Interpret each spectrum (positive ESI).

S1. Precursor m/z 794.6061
794.607:14[C44H86NNaO7P+ precursor] 735.533:89[C41H77NaO7P+] 653.551:6 631.568:4 611.540:17[C39H72NaO3+] 589.558:20[C39H73O3+] 307.301:14[C21H39O+] 279.270:16[C19H35O+] 164.009:6[C2H8NNaO4P+] 146.982:100[C2H5NaO4P+] 135.118:4 121.102:4[C9H13+] 109.102:4[C8H13+] 97.102:4 97.065:4[C6H9O+] 95.086:5[C7H11+]
A weak lead: PC O-36:2, C44H86NO7P, [M+Na]+. Confidence 0.64. Observed at 1372 s.

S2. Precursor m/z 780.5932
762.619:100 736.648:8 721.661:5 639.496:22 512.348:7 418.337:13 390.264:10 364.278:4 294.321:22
Ion formula probably C45H83NO7P+. Much of the strong signal is not assigned to this ion. Observed at 1374 s.

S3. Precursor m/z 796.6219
796.620:14[C44H88NNaO7P+ precursor] 737.548:100[C41H79NaO7P+] 736.537:4 613.556:25 591.573:50[C39H75O3+] 146.982:62[C2H5NaO4P+]
Ion formula probably C44H88NNaO7P+. Likely class: Glycerophospholipids. Confidence 0.80. Observed at 1379 s.

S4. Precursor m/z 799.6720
782.820:10 781.818:5 740.623:6 185.071:12[C11H9N2O+] 184.086:100[C8H12N2O3+•]
Ion C46H92N2O6P+, likely [M+H]+ of C46H91N2O6P; structure open. A better scan would help confirm this. Confidence 0.87. Observed at 1372 s.

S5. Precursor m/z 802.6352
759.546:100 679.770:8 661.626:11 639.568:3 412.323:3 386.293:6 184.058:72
Ion formula probably C45H89NO8P+. A better scan would help confirm this. Much of the strong signal is not assigned to this ion. Observed at 1362 s.

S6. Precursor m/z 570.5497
570.550:100[C35H72NO4+ precursor] 272.298:16 254.287:8 225.222:18[C15H29O+] 207.212:3[C15H27+] 149.133:5[C11H17+] 137.133:4[C10H17+] 135.118:11[C10H15+] 125.133:3[C9H17+] 123.117:9[C9H15+] 121.102:11[C9H13+] 111.118:4[C8H15+] 109.102:17[C8H13+] 107.086:3[C8H11+] 97.102:8[C7H13+] 96.092:3 95.086:27[C7H11+] 93.070:3[C7H9+]
Ion formula probably C35H72NO4+. A better scan would help confirm this. Confidence 0.52. Observed at 1370 s.

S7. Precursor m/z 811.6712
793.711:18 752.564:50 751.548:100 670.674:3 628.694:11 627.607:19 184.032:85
Ion formula probably C47H92N2O6P+. A better scan would help confirm this. Much of the strong signal is not assigned to this ion. Observed at 1357 s.

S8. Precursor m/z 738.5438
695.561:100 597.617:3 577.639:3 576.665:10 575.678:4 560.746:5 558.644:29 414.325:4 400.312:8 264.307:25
Composition C40H78NNaO7P+; not identified further. A better scan would help confirm this. Observed at 1359 s.

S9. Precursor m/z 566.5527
549.552:4 548.544:100[C36H70NO2+] 538.424:14 530.400:4 524.592:7 520.600:4 328.388:4 310.336:9 298.341:3
Likely the lipid Cer 36:1;O2 (C36H71NO3, [M+H]+). Confidence 0.75. Observed at 1358 s.

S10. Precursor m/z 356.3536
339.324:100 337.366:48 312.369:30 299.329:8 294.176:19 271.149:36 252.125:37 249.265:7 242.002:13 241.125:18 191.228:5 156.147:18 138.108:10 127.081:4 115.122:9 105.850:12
Composition C22H46NO2+; not identified further. Observed at 1368 s.

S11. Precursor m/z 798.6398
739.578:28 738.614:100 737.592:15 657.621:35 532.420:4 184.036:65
Composition C46H89NO7P+; not identified further. A better scan would help confirm this. Observed at 1376 s.

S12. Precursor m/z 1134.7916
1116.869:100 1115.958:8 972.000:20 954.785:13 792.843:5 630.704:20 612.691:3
Ion formula probably C60H112NO18+. A better scan would help confirm this. Much of the strong signal is not assigned to this ion. Observed at 1373 s.

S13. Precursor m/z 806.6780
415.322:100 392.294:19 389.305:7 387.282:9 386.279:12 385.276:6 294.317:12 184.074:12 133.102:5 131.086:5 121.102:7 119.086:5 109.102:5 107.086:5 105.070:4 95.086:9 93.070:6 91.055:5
Small ions: 121.102 C9H13+, 119.086 C9H11+, 107.086 C8H11+, 95.086 C7H11+, 93.070 C7H9+, 91.055 C7H7+. Observed at 1378 s.

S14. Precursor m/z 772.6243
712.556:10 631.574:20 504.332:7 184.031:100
Ion formula probably C44H87NO7P+. Confidence 0.66. Observed at 1375 s.

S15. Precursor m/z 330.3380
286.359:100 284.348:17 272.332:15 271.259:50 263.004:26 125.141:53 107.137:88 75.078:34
Ion formula probably C20H44NO2+. Much of the strong signal is not assigned to this ion. Observed at 1384 s.

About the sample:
Organism: Homo sapiens
Acquired on: LTQ Orbitrap Velos
Time: 48 h
Material: cells
Treatment: GFP plasmid
Strain: HEK293T
Study: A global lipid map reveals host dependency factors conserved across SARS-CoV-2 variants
